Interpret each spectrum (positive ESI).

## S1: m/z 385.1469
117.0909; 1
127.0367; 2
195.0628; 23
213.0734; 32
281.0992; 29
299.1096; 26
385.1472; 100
Unknown. Retention time: 375 s.

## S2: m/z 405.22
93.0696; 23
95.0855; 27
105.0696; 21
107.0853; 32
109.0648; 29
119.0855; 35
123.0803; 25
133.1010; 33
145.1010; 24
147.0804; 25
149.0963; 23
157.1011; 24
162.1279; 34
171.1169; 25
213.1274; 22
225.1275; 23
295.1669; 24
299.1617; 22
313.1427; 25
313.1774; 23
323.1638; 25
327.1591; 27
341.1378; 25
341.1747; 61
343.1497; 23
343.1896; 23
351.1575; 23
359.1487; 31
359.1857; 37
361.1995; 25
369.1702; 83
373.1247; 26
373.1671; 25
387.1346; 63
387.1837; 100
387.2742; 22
Low-mass fragments fit 171.1169 C13H15+, 162.1279 C11H16N+, 157.1011 C12H13+, 149.0963 C10H13O+, 145.1010 C11H13+, 133.1010 C10H13+, 123.0803 C8H11O+, 119.0855 C9H11+, 109.0648 C7H9O+, 107.0853 C8H11+, 105.0696 C8H9+, 95.0855 C7H11+, 93.0696 C7H9+. Retention time: 377 s.

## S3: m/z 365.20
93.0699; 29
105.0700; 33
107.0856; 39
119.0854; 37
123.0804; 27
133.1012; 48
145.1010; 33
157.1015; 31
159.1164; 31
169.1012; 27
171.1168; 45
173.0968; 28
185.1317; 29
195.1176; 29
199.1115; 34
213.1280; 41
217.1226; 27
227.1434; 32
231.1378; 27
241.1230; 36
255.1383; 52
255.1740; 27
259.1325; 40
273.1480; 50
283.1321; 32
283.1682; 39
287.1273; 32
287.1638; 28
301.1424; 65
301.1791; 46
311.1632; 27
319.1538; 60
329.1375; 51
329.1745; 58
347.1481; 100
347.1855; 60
Likely calcium adduct ion: CaC16H36NO3Cl+. Confidence 0.65. Retention time: 375 s.

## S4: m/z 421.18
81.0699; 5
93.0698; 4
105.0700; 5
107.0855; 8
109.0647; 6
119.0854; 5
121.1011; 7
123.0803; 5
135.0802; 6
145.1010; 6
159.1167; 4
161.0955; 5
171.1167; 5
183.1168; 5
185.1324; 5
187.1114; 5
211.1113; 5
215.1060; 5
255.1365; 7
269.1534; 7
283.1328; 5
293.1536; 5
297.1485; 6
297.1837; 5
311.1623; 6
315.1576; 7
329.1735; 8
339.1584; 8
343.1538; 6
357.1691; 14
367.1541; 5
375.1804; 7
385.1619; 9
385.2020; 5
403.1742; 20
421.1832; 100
Low-mass fragments fit 171.1167 C13H15+, 159.1167 C12H15+, 145.1010 C11H13+, 135.0802 C9H11O+, 123.0803 C8H11O+, 121.1011 C9H13+, 119.0854 C9H11+, 109.0647 C7H9O+, 107.0855 C8H11+, 105.0700 C8H9+, 93.0698 C7H9+, 81.0699 C6H9+. Retention time: 371 s.

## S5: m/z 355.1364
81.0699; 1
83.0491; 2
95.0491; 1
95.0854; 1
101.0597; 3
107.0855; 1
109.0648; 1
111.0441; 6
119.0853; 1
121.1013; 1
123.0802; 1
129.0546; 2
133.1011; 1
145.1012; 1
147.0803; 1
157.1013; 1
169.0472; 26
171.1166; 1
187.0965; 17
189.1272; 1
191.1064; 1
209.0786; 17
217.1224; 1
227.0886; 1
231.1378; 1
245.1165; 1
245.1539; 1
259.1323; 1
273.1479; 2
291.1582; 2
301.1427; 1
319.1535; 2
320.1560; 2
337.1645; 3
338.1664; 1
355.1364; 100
Low-mass fragments fit 171.1166 C13H15+, 129.0546 C6H9O3+, 119.0853 C9H11+, 111.0441 C6H7O2+, 101.0597 C5H9O2+, 95.0854 C7H11+, 83.0491 C5H7O+. Retention time: 373 s.

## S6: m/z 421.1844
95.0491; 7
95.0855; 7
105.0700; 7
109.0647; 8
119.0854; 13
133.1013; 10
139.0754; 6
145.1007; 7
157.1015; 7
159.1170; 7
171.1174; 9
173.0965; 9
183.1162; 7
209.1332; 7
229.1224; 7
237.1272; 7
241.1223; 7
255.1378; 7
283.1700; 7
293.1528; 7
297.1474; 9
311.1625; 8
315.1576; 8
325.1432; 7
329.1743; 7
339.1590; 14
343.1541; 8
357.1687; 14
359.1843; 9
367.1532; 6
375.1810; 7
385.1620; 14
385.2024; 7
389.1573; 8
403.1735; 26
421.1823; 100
Low-mass fragments fit 171.1174 C13H15+, 159.1170 C12H15+, 157.1015 C12H13+, 145.1007 C11H13+, 133.1013 C10H13+, 119.0854 C9H11+, 109.0647 C7H9O+, 105.0700 C8H9+, 95.0855 C7H11+, 95.0491 C6H7O+. Retention time: 378 s.

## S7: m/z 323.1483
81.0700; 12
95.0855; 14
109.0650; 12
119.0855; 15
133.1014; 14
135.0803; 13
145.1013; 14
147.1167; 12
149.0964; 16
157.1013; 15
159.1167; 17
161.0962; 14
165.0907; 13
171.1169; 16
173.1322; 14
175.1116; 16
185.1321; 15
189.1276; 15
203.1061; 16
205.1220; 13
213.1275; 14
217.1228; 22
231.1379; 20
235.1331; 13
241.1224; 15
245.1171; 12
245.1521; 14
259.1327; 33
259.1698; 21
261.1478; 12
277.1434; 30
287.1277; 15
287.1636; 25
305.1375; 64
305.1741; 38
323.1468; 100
Low-mass fragments fit 173.1322 C13H17+, 171.1169 C13H15+, 159.1167 C12H15+, 157.1013 C12H13+, 149.0964 C10H13O+, 147.1167 C11H15+, 145.1013 C11H13+, 135.0803 C9H11O+, 133.1014 C10H13+, 119.0855 C9H11+, 109.0650 C7H9O+, 95.0855 C7H11+, 81.0700 C6H9+. Retention time: 374 s.

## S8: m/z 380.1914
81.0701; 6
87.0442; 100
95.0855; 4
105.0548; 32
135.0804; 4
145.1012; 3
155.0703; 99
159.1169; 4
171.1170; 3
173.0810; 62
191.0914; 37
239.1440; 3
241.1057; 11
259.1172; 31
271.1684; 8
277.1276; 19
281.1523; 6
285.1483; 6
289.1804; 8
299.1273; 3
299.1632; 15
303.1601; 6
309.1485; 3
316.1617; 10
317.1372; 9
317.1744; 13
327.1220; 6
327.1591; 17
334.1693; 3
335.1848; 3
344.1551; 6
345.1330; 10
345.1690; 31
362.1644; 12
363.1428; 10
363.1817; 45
Low-mass fragments fit 173.0810 C8H13O4+, 155.0703 C8H11O3+, 105.0548 C4H9O3+, 87.0442 C4H7O2+, 81.0701 C6H9+. Retention time: 377 s.

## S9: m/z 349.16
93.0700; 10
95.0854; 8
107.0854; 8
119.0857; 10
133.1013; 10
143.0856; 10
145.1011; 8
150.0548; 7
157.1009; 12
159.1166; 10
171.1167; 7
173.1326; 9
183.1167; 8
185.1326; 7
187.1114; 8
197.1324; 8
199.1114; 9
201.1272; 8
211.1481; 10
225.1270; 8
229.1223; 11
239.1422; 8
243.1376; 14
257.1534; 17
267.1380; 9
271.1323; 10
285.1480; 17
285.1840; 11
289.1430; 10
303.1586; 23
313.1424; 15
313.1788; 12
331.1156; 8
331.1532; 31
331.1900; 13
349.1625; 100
Likely calcium adduct ion: CaC14H31NO4S+. Confidence 0.56. Retention time: 375 s.

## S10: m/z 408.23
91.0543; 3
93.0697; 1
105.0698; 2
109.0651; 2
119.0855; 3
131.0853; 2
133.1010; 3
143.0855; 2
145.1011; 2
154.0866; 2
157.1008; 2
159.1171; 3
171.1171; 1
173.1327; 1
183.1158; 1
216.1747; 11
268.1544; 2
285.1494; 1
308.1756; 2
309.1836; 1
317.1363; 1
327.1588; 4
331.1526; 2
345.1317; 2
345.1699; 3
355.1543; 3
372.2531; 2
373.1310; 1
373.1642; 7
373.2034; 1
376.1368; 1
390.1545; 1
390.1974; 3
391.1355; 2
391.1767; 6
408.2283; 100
Low-mass fragments fit 173.1327 C13H17+, 171.1171 C13H15+, 159.1171 C12H15+, 157.1008 C12H13+, 154.0866 C8H12NO2+, 145.1011 C11H13+, 143.0855 C11H11+, 133.1010 C10H13+, 131.0853 C10H11+, 119.0855 C9H11+, 109.0651 C7H9O+, 105.0698 C8H9+, 93.0697 C7H9+, 91.0543 C7H7+. Commonly read as 91.0543 (benzyl or tropylium), though other structures fit. Retention time: 378 s.

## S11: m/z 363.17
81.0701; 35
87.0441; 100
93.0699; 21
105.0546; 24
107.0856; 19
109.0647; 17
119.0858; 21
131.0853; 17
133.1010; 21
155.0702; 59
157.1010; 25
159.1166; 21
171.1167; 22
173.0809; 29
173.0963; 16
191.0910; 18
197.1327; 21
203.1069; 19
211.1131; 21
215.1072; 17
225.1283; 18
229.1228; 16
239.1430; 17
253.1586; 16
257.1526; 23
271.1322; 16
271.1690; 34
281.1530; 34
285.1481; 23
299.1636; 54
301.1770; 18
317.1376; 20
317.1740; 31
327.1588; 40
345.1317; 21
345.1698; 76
Likely calcium adduct ion: CaC15H31O7+. Confidence 0.62. Retention time: 377 s.

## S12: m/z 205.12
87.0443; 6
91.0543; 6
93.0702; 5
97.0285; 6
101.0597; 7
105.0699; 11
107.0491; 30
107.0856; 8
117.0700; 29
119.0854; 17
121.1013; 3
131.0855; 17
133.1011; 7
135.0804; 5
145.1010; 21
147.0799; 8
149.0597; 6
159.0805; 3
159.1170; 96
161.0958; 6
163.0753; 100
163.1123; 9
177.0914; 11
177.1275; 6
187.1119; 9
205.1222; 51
Low-mass fragments fit 163.1123 C11H15O+, 135.0804 C9H11O+, 133.1011 C10H13+, 131.0855 C10H11+, 107.0856 C8H11+, 101.0597 C5H9O2+, 97.0285 C5H5O2+, 93.0702 C7H9+, 87.0443 C4H7O2+. Retention time: 376 s.

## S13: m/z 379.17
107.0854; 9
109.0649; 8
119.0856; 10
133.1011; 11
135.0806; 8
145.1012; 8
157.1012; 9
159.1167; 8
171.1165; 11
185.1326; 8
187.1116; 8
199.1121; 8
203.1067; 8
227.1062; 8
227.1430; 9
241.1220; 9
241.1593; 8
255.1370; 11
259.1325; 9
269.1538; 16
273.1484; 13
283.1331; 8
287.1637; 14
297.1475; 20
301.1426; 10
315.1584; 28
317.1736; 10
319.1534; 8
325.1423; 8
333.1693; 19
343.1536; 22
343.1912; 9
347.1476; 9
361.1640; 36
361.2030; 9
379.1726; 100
Likely calcium adduct ion: CaC15H33NO5S+. Confidence 0.60. Retention time: 384 s.

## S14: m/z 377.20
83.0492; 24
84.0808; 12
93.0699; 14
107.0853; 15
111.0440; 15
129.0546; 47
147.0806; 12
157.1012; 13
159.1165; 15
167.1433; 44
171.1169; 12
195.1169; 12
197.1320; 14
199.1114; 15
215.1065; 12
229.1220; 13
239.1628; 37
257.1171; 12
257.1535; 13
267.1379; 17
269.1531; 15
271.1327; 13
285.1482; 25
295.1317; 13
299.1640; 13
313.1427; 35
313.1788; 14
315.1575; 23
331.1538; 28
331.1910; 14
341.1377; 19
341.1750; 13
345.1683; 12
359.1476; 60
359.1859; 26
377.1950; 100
Low-mass fragments fit 171.1169 C13H15+, 167.1433 C11H19O+, 159.1165 C12H15+, 157.1012 C12H13+, 129.0546 C6H9O3+, 111.0440 C6H7O2+, 107.0853 C8H11+, 93.0699 C7H9+, 84.0808 C5H10N+, 83.0492 C5H7O+. Commonly read as 84.0808 (lysine or pipecolate immonium), though other structures fit. Retention time: 374 s.

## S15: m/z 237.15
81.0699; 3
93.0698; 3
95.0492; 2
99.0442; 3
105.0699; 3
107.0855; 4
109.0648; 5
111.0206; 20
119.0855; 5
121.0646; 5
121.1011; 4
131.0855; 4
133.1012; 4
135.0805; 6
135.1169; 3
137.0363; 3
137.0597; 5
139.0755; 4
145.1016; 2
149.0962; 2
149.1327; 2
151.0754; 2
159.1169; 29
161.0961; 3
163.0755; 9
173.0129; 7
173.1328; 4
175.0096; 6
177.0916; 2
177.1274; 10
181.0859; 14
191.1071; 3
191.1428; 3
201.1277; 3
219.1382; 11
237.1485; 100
Low-mass fragments fit 173.1328 C13H17+, 159.1169 C12H15+, 149.1327 C11H17+, 149.0962 C10H13O+, 145.1016 C11H13+, 139.0755 C8H11O2+, 135.1169 C10H15+, 135.0805 C9H11O+, 133.1012 C10H13+, 131.0855 C10H11+, 121.1011 C9H13+, 121.0646 C8H9O+, 119.0855 C9H11+, 109.0648 C7H9O+, 107.0855 C8H11+, 105.0699 C8H9+, 99.0442 C5H7O2+, 95.0492 C6H7O+, 93.0698 C7H9+, 81.0699 C6H9+. Retention time: 372 s.

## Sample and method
Source given for the study: environmental samples
MS platform: Q Exactive
Study design: Non-targeted LC-MS/MS of dissolved organic matter extracted from coral reef seawater collected during a cruise across several reef sites. The design compares reef water samples from different sites, with system blanks as controls.
Extract: PPL solid phase extraction
Setting: coral reef
Material: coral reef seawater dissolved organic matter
Title: Coral Reef DOM - HRAMP
Accession: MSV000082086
